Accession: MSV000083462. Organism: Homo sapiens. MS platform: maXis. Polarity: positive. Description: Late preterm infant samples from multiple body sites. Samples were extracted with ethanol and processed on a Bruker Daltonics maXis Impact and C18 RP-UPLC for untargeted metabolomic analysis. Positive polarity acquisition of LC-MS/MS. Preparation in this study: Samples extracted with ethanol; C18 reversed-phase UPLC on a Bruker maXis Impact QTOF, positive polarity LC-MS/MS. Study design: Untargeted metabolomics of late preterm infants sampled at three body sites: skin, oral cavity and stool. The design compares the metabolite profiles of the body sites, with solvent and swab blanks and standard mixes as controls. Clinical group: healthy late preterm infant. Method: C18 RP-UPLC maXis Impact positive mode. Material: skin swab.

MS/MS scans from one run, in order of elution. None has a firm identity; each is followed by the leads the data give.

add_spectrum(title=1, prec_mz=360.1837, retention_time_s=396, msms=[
    (163.076, 100, "C10H11O2+ loss of C10H15NO3"),
    (105.033, 87, "C7H5O+"),
    (164.080, 10),
    (215.023, 9),
    (197.013, 5),
    (179.003, 5),
    (106.035, 4),
    (358.269, 4)
])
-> [M+NH4]+ of C20H22O5; best candidate, uncertain: Di(propylene glycol) dibenzoate, CC(COCC(C)OC(=O)c1ccccc1)OC(=O)c1ccccc1. Likely class: Benzene and substituted derivatives. Estimated probability 0.62.
Possible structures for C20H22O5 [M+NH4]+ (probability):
- Di(propylene glycol) dibenzoate, CC(COCC(C)OC(=O)c1ccccc1)OC(=O)c1ccccc1 0.62
- 2-(2-benzoyloxypropoxy)propyl benzoate, CC(COC(=O)c1ccccc1)OCC(C)OC(=O)c1ccccc1 0.14
- 2-(1-benzoyloxypropan-2-yloxy)propyl benzoate, CC(COC(=O)c1ccccc1)OC(C)COC(=O)c1ccccc1 0.06
- 3-(3-benzoyloxypropoxy)propyl benzoate, O=C(OCCCOCCCOC(=O)c1ccccc1)c1ccccc1 0.04
- none of these 0.14

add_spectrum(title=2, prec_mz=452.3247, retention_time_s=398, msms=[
    (155.071, 100, "C8H11O3+"),
    (163.134, 46, "C8H19O3+ (*OCCOCCOCCCC)"),
    (317.198, 40),
    (145.122, 30, "C8H17O2+ (*CCOCCOCCCC)"),
    (89.059, 29, "C4H9O2+"),
    (173.081, 28, "C8H13O4+"),
    (157.087, 25, "C8H13O3+"),
    (255.163, 20),
    (111.044, 18, "C6H7O2+"),
    (217.109, 18, "C10H17O5+"),
    (156.074, 11),
    (261.134, 9),
    (107.070, 9, "C4H11O3+"),
    (313.165, 7),
    (101.095, 6, "C6H13O+ (*CCOCCCC)"),
    (149.058, 5),
    (318.206, 4),
    (449.286, 4),
    (158.090, 4),
    (450.262, 4),
    (449.254, 3),
    (113.059, 3)
])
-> Likely Bis[2-(2-butoxyethoxy)ethyl] hexandioate, CCCCOCCOCCOC(=O)CCCCC(=O)OCCOCCOCCCC (C22H42O8, [M+NH4]+). Estimated probability 0.70.
Possible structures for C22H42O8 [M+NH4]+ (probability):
- Bis[2-(2-butoxyethoxy)ethyl] hexandioate, CCCCOCCOCCOC(=O)CCCCC(=O)OCCOCCOCCCC 0.70
- bis[2-[2-(2-methylpropoxy)ethoxy]ethyl] hexanedioate, CC(C)COCCOCCOC(=O)CCCCC(=O)OCCOCCOCC(C)C 0.07
- bis[2-(2-butoxyethoxy)ethyl] 3-methylpentanedioate, CCCCOCCOCCOC(=O)CC(C)CC(=O)OCCOCCOCCCC 0.03
- none of these 0.20

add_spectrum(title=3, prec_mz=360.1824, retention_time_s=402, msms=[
    (163.076, 100, "C10H11O2+ loss of C10H15NO3"),
    (105.033, 89, "C7H5O+"),
    (215.024, 11),
    (164.080, 8),
    (197.013, 7),
    (106.036, 7),
    (179.002, 4)
])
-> [M+NH4]+ of C20H22O5; best candidate, uncertain: Di(propylene glycol) dibenzoate, CC(COCC(C)OC(=O)c1ccccc1)OC(=O)c1ccccc1. Likely class: Benzene and substituted derivatives. Estimated probability 0.62.
Possible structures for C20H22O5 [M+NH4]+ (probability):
- Di(propylene glycol) dibenzoate, CC(COCC(C)OC(=O)c1ccccc1)OC(=O)c1ccccc1 0.62
- 2-(2-benzoyloxypropoxy)propyl benzoate, CC(COC(=O)c1ccccc1)OCC(C)OC(=O)c1ccccc1 0.14
- 2-(1-benzoyloxypropan-2-yloxy)propyl benzoate, CC(COC(=O)c1ccccc1)OC(C)COC(=O)c1ccccc1 0.06
- 3-(3-benzoyloxypropoxy)propyl benzoate, O=C(OCCCOCCCOC(=O)c1ccccc1)c1ccccc1 0.04
- none of these 0.14

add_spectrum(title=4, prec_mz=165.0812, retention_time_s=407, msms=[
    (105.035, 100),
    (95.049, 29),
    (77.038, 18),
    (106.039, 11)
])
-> Best ion formula, uncertain: C10H11O2+. What was isolated is the M+2 isotope of that ion. Estimated probability 0.55.

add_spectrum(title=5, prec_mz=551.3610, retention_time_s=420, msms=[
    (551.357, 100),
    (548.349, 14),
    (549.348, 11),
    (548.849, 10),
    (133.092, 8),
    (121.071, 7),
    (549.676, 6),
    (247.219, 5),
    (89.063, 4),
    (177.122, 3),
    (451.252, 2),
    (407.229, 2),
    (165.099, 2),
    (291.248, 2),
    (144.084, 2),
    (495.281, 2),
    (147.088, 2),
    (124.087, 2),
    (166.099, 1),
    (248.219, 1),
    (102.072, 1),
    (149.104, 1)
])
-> Best ion formula, uncertain: C29H52NaO8+. This ion alone may not settle the call.

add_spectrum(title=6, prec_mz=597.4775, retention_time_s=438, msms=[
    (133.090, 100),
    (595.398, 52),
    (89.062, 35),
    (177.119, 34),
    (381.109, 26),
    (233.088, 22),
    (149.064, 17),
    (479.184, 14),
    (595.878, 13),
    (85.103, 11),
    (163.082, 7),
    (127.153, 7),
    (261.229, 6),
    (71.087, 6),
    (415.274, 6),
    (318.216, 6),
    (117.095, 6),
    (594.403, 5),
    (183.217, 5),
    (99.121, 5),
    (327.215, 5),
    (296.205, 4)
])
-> Low-mass fragments fit 89.062 C4H9O2+, 85.103 C6H13+, 71.087 C5H11+. Commonly read as 89.062 (polyethylene glycol unit), though other structures fit.

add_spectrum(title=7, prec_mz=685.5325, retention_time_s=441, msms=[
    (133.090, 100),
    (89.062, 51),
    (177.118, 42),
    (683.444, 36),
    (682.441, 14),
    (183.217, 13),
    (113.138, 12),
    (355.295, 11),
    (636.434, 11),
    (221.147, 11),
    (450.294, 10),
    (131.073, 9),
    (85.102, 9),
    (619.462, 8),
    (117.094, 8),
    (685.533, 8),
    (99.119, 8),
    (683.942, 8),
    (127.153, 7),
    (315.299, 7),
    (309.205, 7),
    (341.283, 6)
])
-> Low-mass fragments fit 99.119 C7H15+, 85.102 C6H13+.

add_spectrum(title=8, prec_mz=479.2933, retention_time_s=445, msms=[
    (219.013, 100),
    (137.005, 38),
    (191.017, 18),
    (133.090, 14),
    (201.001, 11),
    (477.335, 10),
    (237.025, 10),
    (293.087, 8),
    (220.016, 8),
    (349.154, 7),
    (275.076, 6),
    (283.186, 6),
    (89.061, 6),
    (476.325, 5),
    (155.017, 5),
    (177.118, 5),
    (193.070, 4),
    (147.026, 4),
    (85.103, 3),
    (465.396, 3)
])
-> Low-mass fragments fit 89.061 C4H9O2+. Tentative formulas, best first: C26H43N2O4S+, score 0.08.

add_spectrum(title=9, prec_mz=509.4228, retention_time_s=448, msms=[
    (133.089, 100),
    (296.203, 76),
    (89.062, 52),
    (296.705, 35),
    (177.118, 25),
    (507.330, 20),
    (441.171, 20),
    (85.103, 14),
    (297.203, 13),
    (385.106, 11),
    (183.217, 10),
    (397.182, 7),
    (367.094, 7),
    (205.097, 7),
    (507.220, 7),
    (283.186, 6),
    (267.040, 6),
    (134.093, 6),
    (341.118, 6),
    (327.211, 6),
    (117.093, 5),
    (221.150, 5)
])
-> Low-mass fragments fit 117.093 C6H13O2+, 89.062 C4H9O2+, 85.103 C6H13+. Commonly read as 89.062 (polyethylene glycol unit), though other structures fit.

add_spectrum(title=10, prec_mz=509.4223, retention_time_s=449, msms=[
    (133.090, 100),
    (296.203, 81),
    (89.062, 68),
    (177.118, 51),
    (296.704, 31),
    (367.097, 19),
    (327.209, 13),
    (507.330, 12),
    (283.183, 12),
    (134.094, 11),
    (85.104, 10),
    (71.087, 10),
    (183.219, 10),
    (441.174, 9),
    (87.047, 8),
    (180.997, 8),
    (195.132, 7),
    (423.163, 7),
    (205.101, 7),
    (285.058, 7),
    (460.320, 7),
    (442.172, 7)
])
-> Low-mass fragments fit 89.062 C4H9O2+, 71.087 C5H11+. Commonly read as 89.062 (polyethylene glycol unit), though other structures fit.

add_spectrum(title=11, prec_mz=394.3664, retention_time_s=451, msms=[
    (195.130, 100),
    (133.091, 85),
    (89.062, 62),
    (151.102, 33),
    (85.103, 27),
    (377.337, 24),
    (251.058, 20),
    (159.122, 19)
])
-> Precursor loses NH3 to 377.337. Low-mass fragments fit 85.103 C6H13+.

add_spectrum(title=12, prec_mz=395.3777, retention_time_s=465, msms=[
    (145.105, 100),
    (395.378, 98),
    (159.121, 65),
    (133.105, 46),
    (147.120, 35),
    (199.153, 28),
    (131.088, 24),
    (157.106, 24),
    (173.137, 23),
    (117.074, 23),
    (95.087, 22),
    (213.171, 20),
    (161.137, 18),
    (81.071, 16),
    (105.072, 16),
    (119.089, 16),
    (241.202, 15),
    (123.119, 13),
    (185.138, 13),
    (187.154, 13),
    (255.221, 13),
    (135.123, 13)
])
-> Low-mass fragments fit 95.087 C7H11+, 81.071 C6H9+.

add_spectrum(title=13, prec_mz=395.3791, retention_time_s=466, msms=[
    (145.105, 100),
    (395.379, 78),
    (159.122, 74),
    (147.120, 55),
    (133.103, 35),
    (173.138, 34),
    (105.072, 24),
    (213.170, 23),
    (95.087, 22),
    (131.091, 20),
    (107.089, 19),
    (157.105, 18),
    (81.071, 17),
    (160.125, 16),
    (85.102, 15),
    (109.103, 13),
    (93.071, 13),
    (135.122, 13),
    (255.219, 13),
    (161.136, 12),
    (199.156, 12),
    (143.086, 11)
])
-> Low-mass fragments fit 109.103 C8H13+, 95.087 C7H11+, 93.071 C7H9+, 85.102 C6H13+, 81.071 C6H9+.

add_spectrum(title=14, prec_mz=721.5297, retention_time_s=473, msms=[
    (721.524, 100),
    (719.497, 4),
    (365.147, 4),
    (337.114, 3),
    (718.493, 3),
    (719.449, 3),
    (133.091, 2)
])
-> Best ion formula, uncertain: C40H74NaO9+. This ion alone may not settle the call.

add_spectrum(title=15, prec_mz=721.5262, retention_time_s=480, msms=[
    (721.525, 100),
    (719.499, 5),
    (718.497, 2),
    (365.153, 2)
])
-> Best ion formula, uncertain: C40H74NaO9+. This ion alone may not settle the call.

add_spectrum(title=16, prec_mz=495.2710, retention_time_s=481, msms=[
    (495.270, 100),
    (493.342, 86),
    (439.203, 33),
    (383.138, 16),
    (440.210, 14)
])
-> Best ion formula, uncertain: C30H40O4P+. This scan alone may not settle the call.

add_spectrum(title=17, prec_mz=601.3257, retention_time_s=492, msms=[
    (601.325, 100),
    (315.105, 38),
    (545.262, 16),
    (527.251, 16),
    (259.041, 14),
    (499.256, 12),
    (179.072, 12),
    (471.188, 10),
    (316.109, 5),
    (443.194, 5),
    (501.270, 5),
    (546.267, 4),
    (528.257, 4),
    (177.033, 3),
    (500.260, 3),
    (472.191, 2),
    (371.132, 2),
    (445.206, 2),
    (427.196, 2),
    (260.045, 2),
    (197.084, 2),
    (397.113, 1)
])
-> Precursor loses C4H8 to 545.262. Tentative formulas, best first: C30H49O12+, score 0.16.

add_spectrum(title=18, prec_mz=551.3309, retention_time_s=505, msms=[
    (551.331, 100),
    (477.256, 14, "C29H34FN2O3+ loss of C4H10O"),
    (449.262, 6),
    (549.325, 6),
    (495.266, 5, "C29H36FN2O4+ loss of C4H8"),
    (337.114, 3),
    (451.279, 3),
    (478.253, 3),
    (496.271, 2),
    (339.118, 2, "C19H16FN2O3+")
])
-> Likely formula C33H43FN2O4 ([M+H]+, ion C33H44FN2O4+). Estimated probability 0.74.
Possible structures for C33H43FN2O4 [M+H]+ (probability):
- Cc1nc2c(cc(C3CCC(C)(C)CC3)n2C)c(-c2cc(F)c3c(c2C)CCCO3)c1C(OC(C)(C)C)C(=O)O 0.43
- none of these 0.57

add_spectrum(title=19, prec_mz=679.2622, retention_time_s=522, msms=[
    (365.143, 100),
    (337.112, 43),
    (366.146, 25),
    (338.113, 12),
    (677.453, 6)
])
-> Tentative formulas, best first: C33H43O15+, score 0.36.

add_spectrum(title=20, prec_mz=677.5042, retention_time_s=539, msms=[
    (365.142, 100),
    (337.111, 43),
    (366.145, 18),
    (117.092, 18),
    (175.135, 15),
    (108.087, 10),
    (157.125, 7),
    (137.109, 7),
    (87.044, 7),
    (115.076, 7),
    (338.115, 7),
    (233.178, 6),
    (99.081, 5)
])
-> Best ion formula, uncertain: C37H70N2NaO7+. This scan alone may not settle the call.

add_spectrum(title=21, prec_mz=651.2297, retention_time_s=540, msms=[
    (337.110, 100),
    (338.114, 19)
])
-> Tentative formulas, best first: C31H39O15+, score 0.28.

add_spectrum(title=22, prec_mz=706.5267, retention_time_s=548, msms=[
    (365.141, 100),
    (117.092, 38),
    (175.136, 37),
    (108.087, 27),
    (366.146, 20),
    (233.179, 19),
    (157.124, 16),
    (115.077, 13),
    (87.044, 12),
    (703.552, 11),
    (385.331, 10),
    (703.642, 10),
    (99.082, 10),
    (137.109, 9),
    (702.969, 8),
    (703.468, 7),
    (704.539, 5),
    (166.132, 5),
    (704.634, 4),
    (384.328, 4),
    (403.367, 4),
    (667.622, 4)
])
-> Best ion formula, uncertain: C41H73NO6P+. This ion alone may not settle the call.
